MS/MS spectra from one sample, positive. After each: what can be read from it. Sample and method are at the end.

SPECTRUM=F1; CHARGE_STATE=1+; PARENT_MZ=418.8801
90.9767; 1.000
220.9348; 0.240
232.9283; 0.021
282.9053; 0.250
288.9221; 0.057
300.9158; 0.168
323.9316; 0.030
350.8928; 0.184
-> Reads as inorganic or metal-containing ion. (p = 0.80). RT = 0.4 min

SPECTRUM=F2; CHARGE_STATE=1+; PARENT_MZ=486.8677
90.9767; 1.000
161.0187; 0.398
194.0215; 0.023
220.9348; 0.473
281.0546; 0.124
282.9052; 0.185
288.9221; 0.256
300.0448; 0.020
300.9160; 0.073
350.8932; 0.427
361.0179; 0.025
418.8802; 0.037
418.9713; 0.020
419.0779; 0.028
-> Reads as inorganic or metal-containing ion. (p = 0.80). RT = 0.4 min

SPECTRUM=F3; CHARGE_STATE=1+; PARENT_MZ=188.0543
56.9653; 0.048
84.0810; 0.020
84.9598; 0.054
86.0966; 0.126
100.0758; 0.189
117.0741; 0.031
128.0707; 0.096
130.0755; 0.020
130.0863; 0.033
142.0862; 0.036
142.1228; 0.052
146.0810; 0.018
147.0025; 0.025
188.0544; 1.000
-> Ion formula C6H7N5NaO+; adduct and structure open. Another ion of the same compound would help confirm this. RT = 0.4 min

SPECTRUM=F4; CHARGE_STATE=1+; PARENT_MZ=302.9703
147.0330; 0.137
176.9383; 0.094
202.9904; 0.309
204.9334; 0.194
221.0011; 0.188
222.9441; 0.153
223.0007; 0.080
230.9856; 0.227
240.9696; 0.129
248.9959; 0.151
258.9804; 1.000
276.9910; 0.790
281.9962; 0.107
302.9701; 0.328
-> Mass differences fit CO2 to 258.9804. No confident formula. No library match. RT = 0.4 min

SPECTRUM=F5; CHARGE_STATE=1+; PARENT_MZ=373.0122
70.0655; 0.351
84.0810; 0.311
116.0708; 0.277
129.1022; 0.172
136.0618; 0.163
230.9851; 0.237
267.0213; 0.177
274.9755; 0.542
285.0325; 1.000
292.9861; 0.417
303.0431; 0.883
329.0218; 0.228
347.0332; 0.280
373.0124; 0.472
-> Mass differences fit CO2 to 329.0218. Fragments with one fitting formula: 116.0708 C5H10NO2+, 84.0810 C5H10N+, 70.0655 C4H8N+. No confident formula. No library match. RT = 0.4 min

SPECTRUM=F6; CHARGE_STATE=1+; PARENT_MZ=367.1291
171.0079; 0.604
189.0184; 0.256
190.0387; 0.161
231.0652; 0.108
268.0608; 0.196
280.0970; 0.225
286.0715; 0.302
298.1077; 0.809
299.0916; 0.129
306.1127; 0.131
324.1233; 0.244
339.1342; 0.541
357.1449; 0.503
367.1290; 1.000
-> Mass differences fit CO to 339.1342, HNCO to 324.1233. Assigned ions: 339.1342 C19H19N2O4+, 324.1233 C19H18NO4+, 298.1077 C17H16NO4+, 286.0715 C15H12NO5+. Ion formula probably C20H19N2O5+. (p = 0.64). RT = 0.5 min

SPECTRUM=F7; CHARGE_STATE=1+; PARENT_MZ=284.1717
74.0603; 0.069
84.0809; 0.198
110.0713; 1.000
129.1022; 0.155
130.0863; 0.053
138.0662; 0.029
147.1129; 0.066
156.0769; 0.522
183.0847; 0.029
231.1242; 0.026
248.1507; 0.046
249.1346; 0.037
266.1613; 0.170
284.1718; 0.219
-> Mass differences fit H2O to 266.1613. Fragments: 156.0769 C6H10N3O2+, 110.0713 C5H8N3+, 84.0809 C5H10N+. Tentatively Histidinyl-Lysine, NCCCCC(NC(=O)C(N)Cc1c[nH]cn1)C(=O)O or a related isomer (C12H21N5O3, [M+H]+). (p = 0.54). RT = 0.5 min.
Possible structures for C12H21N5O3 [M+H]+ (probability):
  Histidinyl-Lysine, NCCCCC(NC(=O)C(N)Cc1c[nH]cn1)C(=O)O (0.54)
  none of these (0.46)

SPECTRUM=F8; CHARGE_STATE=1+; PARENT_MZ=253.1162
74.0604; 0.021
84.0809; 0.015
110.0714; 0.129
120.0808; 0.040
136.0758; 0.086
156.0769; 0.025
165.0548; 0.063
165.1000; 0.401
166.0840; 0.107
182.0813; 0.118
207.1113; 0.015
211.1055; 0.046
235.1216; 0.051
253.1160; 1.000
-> Mass differences fit C2H2O to 211.1055. Fragments: 182.0813 C9H12NO3+, 165.1000 C7H14N2NaO+. Tentatively N,N'-Diacetyl-lysine, CC(=O)NCCCCC(NC(C)=O)C(=O)O (C10H18N2O4, [M+Na]+). (p = 0.51). RT = 0.5 min.
Possible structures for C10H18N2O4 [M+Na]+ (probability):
  N,N'-Diacetyl-lysine, CC(=O)NCCCCC(NC(C)=O)C(=O)O (0.51)
  none of these (0.49)

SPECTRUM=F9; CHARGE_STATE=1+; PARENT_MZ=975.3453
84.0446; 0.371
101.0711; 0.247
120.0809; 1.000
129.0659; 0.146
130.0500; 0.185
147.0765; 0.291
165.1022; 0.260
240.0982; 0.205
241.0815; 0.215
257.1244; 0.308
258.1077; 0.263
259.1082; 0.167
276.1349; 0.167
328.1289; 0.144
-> Fragments with one fitting formula: 147.0765 C5H11N2O3+, 120.0809 C8H10N+, 84.0446 C4H6NO+. No confident formula. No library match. RT = 0.6 min

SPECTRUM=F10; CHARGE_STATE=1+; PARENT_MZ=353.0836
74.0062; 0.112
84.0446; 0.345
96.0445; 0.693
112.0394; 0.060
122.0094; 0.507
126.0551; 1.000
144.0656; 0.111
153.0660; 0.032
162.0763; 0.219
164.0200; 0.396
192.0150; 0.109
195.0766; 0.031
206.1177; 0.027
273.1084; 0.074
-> Fragment formulas: 126.0551 C6H8NO2+, 96.0445 C5H6NO+. Ion formula probably C12H21N2O6S2+. (p = 0.73). RT = 0.6 min

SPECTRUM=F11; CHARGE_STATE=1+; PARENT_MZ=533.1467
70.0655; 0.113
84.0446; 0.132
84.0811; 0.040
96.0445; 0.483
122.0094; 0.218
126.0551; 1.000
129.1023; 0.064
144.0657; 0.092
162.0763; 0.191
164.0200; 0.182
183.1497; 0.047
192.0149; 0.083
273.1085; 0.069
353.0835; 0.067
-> Main product ions: 162.0763 C6H12NO4+, 126.0551 C6H8NO2+, 96.0445 C5H6NO+. C18H33N2O12S2+; most likely C18H32N2O12S2 as [M+H]+. No structure assigned. Class: Organooxygen compounds. (p = 0.89). RT = 0.6 min.
Possible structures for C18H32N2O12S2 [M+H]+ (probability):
  CSSCC(NC(C)=O)C(=O)NC1C(OC2C(O)C(O)C(O)C(O)C2O)OC(CO)C(O)C1O (in silico) (0.19)
  none of these (0.81)

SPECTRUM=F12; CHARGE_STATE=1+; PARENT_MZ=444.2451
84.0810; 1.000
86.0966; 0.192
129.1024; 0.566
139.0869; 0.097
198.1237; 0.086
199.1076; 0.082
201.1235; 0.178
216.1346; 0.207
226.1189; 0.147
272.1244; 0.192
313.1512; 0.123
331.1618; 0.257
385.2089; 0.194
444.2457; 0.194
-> Main product ions: 385.2089 C17H29N4O6+, 331.1618 C13H23N4O6+, 272.1244 C11H18N3O5+, 216.1346 C9H18N3O3+, 129.1024 C6H13N2O+, 84.0810 C5H10N+. C19H34N5O7+; most likely C19H33N5O7 as [M+H]+. No structure assigned. (p = 0.73). RT = 0.7 min

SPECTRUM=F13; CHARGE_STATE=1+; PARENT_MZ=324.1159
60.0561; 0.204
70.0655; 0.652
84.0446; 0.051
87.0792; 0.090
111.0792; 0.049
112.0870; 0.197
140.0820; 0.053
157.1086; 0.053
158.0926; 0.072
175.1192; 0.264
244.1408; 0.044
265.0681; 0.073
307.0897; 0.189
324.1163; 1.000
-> Mass differences fit NH3 to 307.0897. Fragments with one fitting formula: 158.0926 C6H12N3O2+, 112.0870 C5H10N3+, 70.0655 C4H8N+. Tentative formulas, best first: C9H18N5O8+ (score 0.15, explains 89%). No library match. RT = 0.7 min

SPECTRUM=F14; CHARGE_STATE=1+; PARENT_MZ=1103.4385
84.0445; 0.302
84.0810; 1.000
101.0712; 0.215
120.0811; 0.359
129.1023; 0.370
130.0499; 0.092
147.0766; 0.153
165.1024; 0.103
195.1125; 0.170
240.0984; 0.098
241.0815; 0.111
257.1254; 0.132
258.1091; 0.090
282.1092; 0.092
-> Fragments with one fitting formula: 129.1023 C6H13N2O+, 120.0811 C8H10N+, 84.0810 C5H10N+. No confident formula. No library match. RT = 0.7 min

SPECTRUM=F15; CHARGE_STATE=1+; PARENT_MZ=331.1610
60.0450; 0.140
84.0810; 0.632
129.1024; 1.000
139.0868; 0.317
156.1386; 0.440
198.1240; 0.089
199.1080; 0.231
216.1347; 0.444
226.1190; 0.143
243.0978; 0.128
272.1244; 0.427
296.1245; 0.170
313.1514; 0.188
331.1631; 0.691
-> Mass differences fit H2O to 313.1514, H2O + NH3 to 296.1245. Main product ions: 129.1024 C6H13N2O+, 84.0810 C5H10N+. C13H23N4O6+; most likely C13H24N4O7 as [M+H-H2O]+. No structure assigned. (p = 0.84). RT = 0.7 min.
Possible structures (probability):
  Asp-Lys-Ser, NCCCCC(NC(=O)C(N)CC(=O)O)C(=O)NC(CO)C(=O)O as [M+H-H2O]+ (0.13)
  Ser-Lys-Asp, NCCCCC(NC(=O)C(N)CO)C(=O)NC(CC(=O)O)C(=O)O as [M+H-H2O]+ (0.09)
  C=C(NC(=O)C(CCCCN)NC(=O)C(N)CC(=O)O)C(=O)O as [M+H]+ (in silico) (0.08)
  none of these (0.70)

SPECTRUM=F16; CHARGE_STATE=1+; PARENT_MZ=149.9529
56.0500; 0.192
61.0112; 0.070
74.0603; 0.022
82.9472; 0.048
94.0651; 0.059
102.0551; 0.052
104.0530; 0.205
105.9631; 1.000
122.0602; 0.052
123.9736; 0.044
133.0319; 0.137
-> Mass differences fit CO2 to 105.9631. No confident formula. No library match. RT = 0.8 min

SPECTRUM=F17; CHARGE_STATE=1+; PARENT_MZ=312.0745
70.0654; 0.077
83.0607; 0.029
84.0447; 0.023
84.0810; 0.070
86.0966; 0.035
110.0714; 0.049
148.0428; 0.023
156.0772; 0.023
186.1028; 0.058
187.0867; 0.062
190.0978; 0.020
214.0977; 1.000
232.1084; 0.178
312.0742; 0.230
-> Mass differences fit HPO3 to 232.1084, H3PO4 to 214.0977. Fragment formulas: 232.1084 C12H14N3O2+, 214.0977 C12H12N3O+, 187.0867 C11H11N2O+, 186.1028 C11H12N3+, 84.0810 C5H10N+, 70.0654 C4H8N+. Ion formula probably C12H15N3O5P+. (p = 0.52). RT = 0.8 min

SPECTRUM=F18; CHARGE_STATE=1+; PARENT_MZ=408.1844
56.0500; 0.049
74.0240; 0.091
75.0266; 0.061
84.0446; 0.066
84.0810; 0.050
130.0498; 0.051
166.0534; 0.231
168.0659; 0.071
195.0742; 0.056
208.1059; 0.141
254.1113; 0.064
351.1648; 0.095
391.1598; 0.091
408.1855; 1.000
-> C16H27N5NaO6+; most likely C16H27N5O6 as [M+Na]+. No structure assigned. Another ion of the same compound would help confirm this. (p = 0.73). RT = 0.8 min

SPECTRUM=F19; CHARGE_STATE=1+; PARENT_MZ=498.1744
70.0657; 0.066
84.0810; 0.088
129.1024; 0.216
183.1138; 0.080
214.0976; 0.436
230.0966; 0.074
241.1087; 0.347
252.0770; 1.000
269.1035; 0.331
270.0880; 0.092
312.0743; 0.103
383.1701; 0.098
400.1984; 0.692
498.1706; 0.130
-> Mass differences fit H3PO4 to 400.1984. Fragments with one fitting formula: 129.1024 C6H13N2O+, 84.0810 C5H10N+, 70.0657 C4H8N+. No confident formula. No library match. RT = 0.9 min

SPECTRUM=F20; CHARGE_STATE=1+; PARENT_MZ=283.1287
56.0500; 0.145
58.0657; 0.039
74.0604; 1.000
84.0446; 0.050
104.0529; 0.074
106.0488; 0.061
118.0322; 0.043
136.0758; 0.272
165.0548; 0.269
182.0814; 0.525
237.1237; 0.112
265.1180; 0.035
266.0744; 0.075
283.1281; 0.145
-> Mass differences fit CH2O2 to 237.1237. Peaks explained: 237.1237 C12H17N2O3+, 182.0814 C9H12NO3+, 165.0548 C9H9O3+, 136.0758 C8H10NO+, 74.0604 C3H8NO+, 56.0500 C3H6N+. Likely Thr-Tyr, CC(O)C(N)C(=O)NC(Cc1ccc(O)cc1)C(=O)O or a close isomer (C13H18N2O5, [M+H]+). (p = 0.76). RT = 1.0 min.
Possible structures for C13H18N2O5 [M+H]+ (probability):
  Thr-Tyr, CC(O)C(N)C(=O)NC(Cc1ccc(O)cc1)C(=O)O (0.76)
  none of these (0.24)

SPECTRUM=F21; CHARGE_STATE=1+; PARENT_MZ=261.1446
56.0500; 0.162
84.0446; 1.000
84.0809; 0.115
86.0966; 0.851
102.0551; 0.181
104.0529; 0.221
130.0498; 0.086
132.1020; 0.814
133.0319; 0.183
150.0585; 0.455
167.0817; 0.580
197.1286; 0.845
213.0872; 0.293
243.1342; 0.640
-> Mass differences fit H2O to 243.1342, CH2O2 + H2O to 197.1286, C5H7NO3 to 132.1020. Peaks explained: 243.1342 C11H19N2O4+, 197.1286 C10H17N2O2+, 167.0817 C8H11N2O2+, 132.1020 C6H14NO2+, 86.0966 C5H12N+, 84.0446 C4H6NO+. Tentatively gamma-Glutamylleucine, CC(C)CC(NC(=O)CCC(N)C(=O)O)C(=O)O or a related isomer (C11H20N2O5, [M+H]+). (p = 0.64). RT = 1.0 min.
Possible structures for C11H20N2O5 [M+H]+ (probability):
  gamma-Glutamylleucine, CC(C)CC(NC(=O)CCC(N)C(=O)O)C(=O)O (0.36)
  gamma-Glu-Ile, CCC(C)C(NC(=O)CCC(N)C(=O)O)C(=O)O (0.11)
  2-[[(4S)-4-amino-4-carboxybutanoyl]amino]hexanoic acid, CCCCC(NC(=O)CCC(N)C(=O)O)C(=O)O (0.03)
  none of these (0.50)

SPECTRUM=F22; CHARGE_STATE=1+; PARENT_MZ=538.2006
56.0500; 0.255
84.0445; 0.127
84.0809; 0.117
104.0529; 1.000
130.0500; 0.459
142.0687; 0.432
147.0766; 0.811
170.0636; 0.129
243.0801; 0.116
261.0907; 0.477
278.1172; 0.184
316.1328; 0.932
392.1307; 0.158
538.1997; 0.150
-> Fragment formulas: 316.1328 C13H22N3O4S+, 147.0766 C5H11N2O3+, 130.0500 C5H8NO3+, 104.0529 C4H10NS+. Ion formula probably C20H36N5O8S2+. (p = 0.59). RT = 1.0 min

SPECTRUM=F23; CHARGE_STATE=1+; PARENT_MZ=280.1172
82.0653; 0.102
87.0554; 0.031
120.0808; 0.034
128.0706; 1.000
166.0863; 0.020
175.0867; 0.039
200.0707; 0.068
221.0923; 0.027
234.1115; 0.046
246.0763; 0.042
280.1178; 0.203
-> Tentative formulas, best first: C14H18NO5+ (score 0.51, explains 72%). If right, neutral C14H17NO5, [M+H]+. Assuming C14H18NO5+: assigned ions: 200.0707 C12H10NO2+, 128.0706 C6H10NO2+, 82.0653 C5H8N+. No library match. RT = 1.1 min

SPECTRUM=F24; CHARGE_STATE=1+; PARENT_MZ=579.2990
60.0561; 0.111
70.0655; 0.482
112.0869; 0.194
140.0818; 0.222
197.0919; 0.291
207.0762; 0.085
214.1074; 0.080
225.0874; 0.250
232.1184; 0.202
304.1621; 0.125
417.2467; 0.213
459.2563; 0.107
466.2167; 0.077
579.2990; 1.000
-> Mass differences fit C6H10O5 to 417.2467. Fragments with one fitting formula: 140.0818 C6H10N3O+, 112.0869 C5H10N3+, 70.0655 C4H8N+. No confident formula. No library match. RT = 1.2 min

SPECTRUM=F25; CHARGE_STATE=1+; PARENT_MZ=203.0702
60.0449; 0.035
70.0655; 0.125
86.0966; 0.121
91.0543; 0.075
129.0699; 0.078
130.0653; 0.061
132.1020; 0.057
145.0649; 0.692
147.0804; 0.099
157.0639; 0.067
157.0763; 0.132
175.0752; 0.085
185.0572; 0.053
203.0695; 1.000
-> Mass differences fit CO to 175.0752, C2H2O3 to 129.0699. Fragments with one fitting formula: 157.0763 C10H9N2+, 86.0966 C5H12N+, 70.0655 C4H8N+. No confident formula. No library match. RT = 1.2 min

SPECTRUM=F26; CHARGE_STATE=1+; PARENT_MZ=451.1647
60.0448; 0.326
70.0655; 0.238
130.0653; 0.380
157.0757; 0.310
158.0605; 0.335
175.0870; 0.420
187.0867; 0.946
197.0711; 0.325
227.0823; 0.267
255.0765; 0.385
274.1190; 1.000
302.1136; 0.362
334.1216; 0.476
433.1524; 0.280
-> Peaks explained: 334.1216 C16H20N3O3S+, 274.1190 C14H16N3O3+, 187.0867 C11H11N2O+, 175.0870 C10H11N2O+. C20H27N4O6S+; most likely C20H26N4O6S as [M+H]+. No structure assigned. (p = 0.82). RT = 1.3 min

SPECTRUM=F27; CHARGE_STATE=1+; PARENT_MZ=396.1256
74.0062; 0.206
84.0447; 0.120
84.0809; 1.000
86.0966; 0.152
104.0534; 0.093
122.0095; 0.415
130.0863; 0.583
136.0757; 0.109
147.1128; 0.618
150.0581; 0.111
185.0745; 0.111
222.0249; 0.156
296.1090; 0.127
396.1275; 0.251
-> Fragments with one fitting formula: 147.1128 C6H15N2O2+, 130.0863 C6H12NO2+, 84.0809 C5H10N+. Tentative formulas, best first: C14H26N3O6S2+ (score 0.19, explains 86%). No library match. RT = 1.3 min

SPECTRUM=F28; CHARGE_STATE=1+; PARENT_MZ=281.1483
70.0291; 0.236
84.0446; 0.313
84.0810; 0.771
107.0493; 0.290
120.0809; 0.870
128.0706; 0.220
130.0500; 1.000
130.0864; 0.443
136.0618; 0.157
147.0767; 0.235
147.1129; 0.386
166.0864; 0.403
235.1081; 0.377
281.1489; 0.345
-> Fragments with one fitting formula: 130.0500 C5H8NO3+, 120.0809 C8H10N+, 84.0810 C5H10N+. No confident formula. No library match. RT = 1.4 min

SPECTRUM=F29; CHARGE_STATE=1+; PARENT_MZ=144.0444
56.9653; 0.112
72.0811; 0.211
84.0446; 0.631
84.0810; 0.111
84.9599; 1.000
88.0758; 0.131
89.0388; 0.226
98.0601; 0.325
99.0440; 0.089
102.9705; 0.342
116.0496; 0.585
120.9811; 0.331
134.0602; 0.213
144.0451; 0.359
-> Mass differences fit CO to 116.0496. Ion formula probably C9H6NO+. Another ion of the same compound would help confirm this. RT = 1.4 min

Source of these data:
Organism listed for the study: Bacteria
Mass spectrometer: Q Exactive
This injection: strain: JB182; treatment: iron added
Dataset: Cheese culture extracts 20190516
MassIVE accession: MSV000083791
